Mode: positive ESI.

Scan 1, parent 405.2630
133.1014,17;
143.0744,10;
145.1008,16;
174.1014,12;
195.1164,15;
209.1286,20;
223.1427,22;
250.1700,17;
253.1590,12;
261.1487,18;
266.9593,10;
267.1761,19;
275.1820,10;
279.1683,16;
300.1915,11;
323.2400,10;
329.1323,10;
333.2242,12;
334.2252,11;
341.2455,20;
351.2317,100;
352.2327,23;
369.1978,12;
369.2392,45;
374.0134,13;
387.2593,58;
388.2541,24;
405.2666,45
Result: Composition C24H37O5+; not identified further. It comes off at 3.5 min.

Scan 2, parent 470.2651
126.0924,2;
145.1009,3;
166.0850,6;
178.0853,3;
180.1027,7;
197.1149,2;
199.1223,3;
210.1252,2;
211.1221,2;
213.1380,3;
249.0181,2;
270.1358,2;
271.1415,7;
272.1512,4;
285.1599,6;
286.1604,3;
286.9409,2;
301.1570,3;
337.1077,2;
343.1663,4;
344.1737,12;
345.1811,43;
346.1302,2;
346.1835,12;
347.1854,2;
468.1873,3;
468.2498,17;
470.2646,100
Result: Low-mass fragments fit 145.1009 C11H13+, 126.0924 C7H12NO+. It comes off at 3.4 min.

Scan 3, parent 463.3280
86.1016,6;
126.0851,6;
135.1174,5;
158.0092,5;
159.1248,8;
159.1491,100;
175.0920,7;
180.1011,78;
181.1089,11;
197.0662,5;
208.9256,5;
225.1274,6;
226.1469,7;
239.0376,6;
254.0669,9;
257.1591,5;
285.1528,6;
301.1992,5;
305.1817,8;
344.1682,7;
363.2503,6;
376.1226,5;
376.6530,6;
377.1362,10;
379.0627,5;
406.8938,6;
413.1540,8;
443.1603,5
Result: Best ion formula, uncertain: C25H43N4O4+. (p = 0.54). It comes off at 3.3 min.
Peak formulas, by exact mass: 225.1274 C16H17O+; 197.0662 C7H9N4O3+; 181.1089 C8H13N4O+; 180.1011 C8H12N4O+•; 159.1491 C8H19N2O+; 159.1248 C6H15N4O+; 135.1174 C10H15+

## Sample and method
Organism or sample type: Homo sapiens
Instrument: impact
Study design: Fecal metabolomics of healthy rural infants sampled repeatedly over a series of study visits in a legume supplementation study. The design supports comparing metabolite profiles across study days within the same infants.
Sample: time: day 2; clinical group: healthy; material: feces; extract: ethanol-water (9:1); method: C18 reverse phase, ESI positive, Maxis Impact HD
Title: Malawi Legume Study
Keywords: Stool, metabolomics
MassIVE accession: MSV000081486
